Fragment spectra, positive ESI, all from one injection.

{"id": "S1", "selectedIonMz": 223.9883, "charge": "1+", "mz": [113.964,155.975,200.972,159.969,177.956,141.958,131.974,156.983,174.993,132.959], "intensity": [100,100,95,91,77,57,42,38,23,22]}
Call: Reads as inorganic or metal-containing ion. Eluted at 7.3 min.

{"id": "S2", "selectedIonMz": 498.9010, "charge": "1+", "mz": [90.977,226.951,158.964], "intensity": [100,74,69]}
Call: Likely salt cluster ion: C7H3O10F6Na6+. Eluted at 7.3 min.

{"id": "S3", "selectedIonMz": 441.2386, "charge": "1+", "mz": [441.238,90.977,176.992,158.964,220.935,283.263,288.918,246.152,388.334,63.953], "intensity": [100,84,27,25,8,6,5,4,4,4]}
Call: Best ion formula, uncertain: C21H39NaO6P+. A better scan would help confirm this. Eluted at 7.3 min.

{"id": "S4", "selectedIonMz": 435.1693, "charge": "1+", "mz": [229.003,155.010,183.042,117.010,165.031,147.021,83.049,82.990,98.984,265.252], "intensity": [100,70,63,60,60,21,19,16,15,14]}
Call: C19H33O7P2+; most likely C19H32O7P2 as [M+H]+. No structure assigned. Eluted at 7.3 min.
Chance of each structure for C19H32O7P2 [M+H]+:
  CC(C)(C)c1ccc(OP2OCC(CO)(COP(O)O)CO2)c(C(C)(C)C)c1 (in silico), p=20%
  something else, p=80%
Assigned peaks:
  82.990 H4O3P+
  83.049 C5H7O+
  98.984 H4O4P+
  147.021 C5H8O3P+
  165.031 C5H10O4P+
  229.003 C5H11O6P2+
  265.252 C18H33O+

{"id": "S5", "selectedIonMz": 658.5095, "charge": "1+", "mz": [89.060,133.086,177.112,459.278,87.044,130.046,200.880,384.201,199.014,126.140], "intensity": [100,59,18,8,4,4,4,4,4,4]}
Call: C33H72NO11+; most likely C33H68O11 as [M+NH4]+. No structure assigned. Eluted at 7.3 min.
Chance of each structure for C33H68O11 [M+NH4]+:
  C13-Alcohol-10-ethoxylate, CCCCCCCCCCCCCOCCOCCOCCOCCOCCOCCOCCOCCOCCOCCO, p=23%
  CCCCCCCCCCCC(C)OCCOCCOCCOCCOCCOCCOCCOCCOCCOCCO, p=20%
  CC(C)CCCCCCCCCCOCCOCCOCCOCCOCCOCCOCCOCCOCCOCCO, p=5%
  something else, p=52%
Assigned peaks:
  87.044 C4H7O2+
  89.060 C4H9O2+
  133.086 C6H13O3+
  177.112 C8H17O4+

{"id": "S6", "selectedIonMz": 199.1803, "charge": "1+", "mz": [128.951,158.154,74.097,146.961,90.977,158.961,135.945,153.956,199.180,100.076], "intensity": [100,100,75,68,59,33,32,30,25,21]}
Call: Best ion formula, uncertain: C11H23N2O+. Some main peaks are unassigned, so the spectrum may be mixed. Eluted at 7.3 min.

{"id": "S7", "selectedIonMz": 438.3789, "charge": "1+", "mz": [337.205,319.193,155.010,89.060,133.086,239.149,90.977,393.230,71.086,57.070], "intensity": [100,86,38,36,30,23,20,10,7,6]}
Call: Composition C23H52NO6+; not identified further. A better scan would help confirm this. Some main peaks are unassigned, so the spectrum may be mixed. Eluted at 7.3 min.

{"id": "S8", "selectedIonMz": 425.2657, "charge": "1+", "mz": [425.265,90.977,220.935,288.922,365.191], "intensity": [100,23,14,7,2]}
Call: Composition C25H38NaO4+; not identified further. Another ion of the same compound would help confirm this. Eluted at 7.3 min.
